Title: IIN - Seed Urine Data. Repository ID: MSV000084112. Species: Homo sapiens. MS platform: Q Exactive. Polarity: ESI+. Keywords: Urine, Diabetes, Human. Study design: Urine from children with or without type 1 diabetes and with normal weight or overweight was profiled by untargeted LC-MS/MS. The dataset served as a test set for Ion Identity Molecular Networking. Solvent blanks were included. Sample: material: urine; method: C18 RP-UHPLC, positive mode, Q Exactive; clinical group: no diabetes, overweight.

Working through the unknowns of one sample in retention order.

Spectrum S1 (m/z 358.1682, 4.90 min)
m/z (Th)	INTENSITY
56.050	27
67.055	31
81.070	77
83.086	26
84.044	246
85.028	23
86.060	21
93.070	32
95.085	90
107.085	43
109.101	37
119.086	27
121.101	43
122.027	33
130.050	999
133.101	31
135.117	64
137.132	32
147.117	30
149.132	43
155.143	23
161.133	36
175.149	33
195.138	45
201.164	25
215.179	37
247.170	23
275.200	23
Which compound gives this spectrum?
Formula candidates: C17H28NO5S+ (score 0.84, explains 96%). Under C17H28NO5S+: main product ions: 195.138 C12H19O2+, 149.132 C11H17+, 135.117 C10H15+, 130.050 C5H8NO3+, 121.101 C9H13+, 107.085 C8H11+, 95.085 C7H11+, 84.044 C4H6NO+, 81.070 C6H9+.

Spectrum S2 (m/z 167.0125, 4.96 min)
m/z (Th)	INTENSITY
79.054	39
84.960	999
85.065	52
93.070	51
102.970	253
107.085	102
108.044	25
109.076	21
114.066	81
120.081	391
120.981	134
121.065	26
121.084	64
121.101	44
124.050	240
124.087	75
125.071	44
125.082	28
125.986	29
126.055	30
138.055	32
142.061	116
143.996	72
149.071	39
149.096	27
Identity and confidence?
Reads as inorganic or metal-containing ion. This scan alone may not settle the call.

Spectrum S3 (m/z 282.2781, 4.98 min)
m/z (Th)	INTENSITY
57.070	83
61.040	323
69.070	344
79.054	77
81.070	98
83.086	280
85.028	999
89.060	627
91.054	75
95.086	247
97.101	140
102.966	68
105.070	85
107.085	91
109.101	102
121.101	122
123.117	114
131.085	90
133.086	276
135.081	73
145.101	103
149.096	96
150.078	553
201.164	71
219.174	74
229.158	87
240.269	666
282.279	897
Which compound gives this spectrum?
Neutral losses: C2H2O to 240.269. By mass alone: 123.117 C9H15+, 109.101 C8H13+, 97.101 C7H13+, 95.086 C7H11+, 83.086 C6H11+, 81.070 C6H9+, 79.054 C6H7+, 69.070 C5H9+, 57.070 C4H9+.

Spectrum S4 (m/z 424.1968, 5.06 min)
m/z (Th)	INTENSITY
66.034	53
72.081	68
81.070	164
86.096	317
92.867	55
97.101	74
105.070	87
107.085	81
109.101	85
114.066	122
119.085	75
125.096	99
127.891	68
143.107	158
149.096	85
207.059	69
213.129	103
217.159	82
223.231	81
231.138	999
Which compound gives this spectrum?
By mass alone: 143.107 C8H15O2+, 125.096 C8H13O+, 119.085 C9H11+, 114.066 C4H8N3O+, 109.101 C8H13+, 107.085 C8H11+, 105.070 C8H9+, 97.101 C7H13+, 86.096 C5H12N+, 81.070 C6H9+, 72.081 C4H10N+, 66.034 C4H4N+. Often a marker: 86.096 (leucine or isoleucine immonium); isomers are possible.

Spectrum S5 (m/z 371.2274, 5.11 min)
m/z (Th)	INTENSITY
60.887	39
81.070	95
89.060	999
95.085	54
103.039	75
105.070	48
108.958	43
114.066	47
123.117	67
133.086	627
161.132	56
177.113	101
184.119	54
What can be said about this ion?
Likely Octaethylene glycol, OCCOCCOCCOCCOCCOCCOCCOCCO or a close isomer (C16H34O9, [M+H]+). Class: Organooxygen compounds.
Annotated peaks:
  81.070 C6H9+
  89.060 C4H9O2+
  95.085 C7H11+
  103.039 C4H7O3+
  105.070 C8H9+
  123.117 C9H15+
  133.086 C6H13O3+
  161.132 C12H17+
  177.113 C8H17O4+
Structure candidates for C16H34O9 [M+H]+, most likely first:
  Octaethylene glycol, OCCOCCOCCOCCOCCOCCOCCOCCO, p=0.44
  something else, p=0.56

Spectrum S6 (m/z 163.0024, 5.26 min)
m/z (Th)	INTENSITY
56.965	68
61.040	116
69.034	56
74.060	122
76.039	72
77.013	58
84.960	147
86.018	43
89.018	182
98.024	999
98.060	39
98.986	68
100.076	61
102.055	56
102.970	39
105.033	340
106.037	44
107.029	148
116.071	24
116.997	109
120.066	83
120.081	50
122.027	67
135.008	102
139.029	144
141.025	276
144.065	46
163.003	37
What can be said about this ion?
Neutral losses: CO to 135.008, CH2O2 to 116.997. By mass alone: 98.024 C4H4NO2+.

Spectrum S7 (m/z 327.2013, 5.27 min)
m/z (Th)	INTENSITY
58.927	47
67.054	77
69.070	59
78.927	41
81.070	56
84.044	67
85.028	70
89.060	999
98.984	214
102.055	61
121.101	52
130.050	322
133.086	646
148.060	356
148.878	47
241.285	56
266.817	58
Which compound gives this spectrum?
[M+H]+ of C14H30O8, probably heptaethylene glycol, OCCOCCOCCOCCOCCOCCOCCO.
Annotated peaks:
  67.054 C5H7+
  69.070 C5H9+
  81.070 C6H9+
  85.028 C4H5O2+
  89.060 C4H9O2+ (piece *CCOCCO)
  121.101 C9H13+
  133.086 C6H13O3+ (piece *CCOCCOCCO)
Structure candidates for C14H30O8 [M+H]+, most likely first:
  heptaethylene glycol, OCCOCCOCCOCCOCCOCCOCCO, p=0.71
  something else, p=0.29

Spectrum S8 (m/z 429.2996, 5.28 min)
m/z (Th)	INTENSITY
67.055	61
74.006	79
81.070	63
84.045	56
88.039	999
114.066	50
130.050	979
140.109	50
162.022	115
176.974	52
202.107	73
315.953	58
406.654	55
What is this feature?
By mass alone: 130.050 C5H8NO3+, 88.039 C3H6NO2+, 84.045 C4H6NO+, 81.070 C6H9+, 67.055 C5H7+.
